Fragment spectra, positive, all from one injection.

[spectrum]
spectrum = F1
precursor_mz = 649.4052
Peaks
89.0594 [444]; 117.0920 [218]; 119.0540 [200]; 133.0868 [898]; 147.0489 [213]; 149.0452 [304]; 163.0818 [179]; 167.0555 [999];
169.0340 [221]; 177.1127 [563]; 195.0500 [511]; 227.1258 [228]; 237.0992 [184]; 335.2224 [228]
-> Fragments with one fitting formula: 117.0920 C6H13O2+, 89.0594 C4H9O2+. Possible markers: 89.0594 (polyethylene glycol unit). No confident formula. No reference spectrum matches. Eluted at 5.2 min.

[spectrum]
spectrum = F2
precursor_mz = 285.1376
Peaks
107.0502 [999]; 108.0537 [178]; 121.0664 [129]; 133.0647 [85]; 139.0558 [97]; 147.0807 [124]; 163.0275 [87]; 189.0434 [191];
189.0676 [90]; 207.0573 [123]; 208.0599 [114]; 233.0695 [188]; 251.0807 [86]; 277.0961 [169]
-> Fragments with one fitting formula: 107.0502 C7H7O+. No confident formula. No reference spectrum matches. Eluted at 3.6 min.

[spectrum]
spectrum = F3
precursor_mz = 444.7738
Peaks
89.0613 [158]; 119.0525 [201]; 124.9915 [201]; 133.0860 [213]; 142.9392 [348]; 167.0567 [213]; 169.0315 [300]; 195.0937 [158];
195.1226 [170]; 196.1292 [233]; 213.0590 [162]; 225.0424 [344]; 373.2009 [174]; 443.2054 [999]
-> No confident formula. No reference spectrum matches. Eluted at 5.8 min.

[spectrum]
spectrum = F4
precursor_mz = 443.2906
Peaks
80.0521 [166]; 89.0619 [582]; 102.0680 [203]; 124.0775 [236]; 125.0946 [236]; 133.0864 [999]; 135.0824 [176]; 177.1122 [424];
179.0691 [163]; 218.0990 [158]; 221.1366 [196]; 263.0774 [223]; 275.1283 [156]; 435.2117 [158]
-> Tentative composition C26H39N2O4+. Eluted at 4.0 min.

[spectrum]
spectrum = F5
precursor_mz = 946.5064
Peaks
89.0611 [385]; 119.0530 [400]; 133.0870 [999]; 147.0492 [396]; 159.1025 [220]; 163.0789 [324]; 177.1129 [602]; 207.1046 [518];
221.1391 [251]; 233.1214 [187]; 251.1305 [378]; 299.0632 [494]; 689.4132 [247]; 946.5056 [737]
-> No confident formula. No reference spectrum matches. Eluted at 6.0 min.

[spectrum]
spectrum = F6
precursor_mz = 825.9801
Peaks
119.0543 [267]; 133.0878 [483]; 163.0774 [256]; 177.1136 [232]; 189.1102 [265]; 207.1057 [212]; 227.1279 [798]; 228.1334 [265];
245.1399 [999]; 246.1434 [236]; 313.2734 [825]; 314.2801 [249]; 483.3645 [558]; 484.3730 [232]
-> No confident formula. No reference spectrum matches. Eluted at 6.3 min.

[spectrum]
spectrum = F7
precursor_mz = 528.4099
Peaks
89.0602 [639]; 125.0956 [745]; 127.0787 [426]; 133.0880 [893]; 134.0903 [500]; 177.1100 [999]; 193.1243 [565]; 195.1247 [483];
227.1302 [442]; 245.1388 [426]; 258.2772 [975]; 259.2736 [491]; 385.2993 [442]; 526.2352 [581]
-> Tentative composition C26H58NO9+. Eluted at 5.9 min.

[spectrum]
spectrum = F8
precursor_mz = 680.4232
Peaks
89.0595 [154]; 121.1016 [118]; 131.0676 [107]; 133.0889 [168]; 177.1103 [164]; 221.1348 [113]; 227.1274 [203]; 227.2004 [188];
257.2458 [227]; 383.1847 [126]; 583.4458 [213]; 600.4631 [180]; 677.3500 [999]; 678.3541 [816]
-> Fragments with one fitting formula: 121.1016 C9H13+, 89.0595 C4H9O2+. Possible markers: 89.0595 (polyethylene glycol unit). No confident formula. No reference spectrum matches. Eluted at 6.2 min.

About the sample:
Organism: Homo sapiens
MS platform: maXis
Preparation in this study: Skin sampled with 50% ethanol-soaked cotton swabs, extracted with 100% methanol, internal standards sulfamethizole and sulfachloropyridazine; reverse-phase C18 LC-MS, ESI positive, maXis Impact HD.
Study design: Skin swab metabolomics from transplant recipients on immunosuppressant therapy. Swabs were taken from face, hand and axilla at two visits (clinic ). The design supports comparing body sites within the same subjects.
Treatment: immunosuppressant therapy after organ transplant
Material: hand skin swab
Method: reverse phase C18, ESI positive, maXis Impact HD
Extract: methanol 100%
Time: lab visit
Side: Left
Clinical group: transplant recipients, chronic illness
Project: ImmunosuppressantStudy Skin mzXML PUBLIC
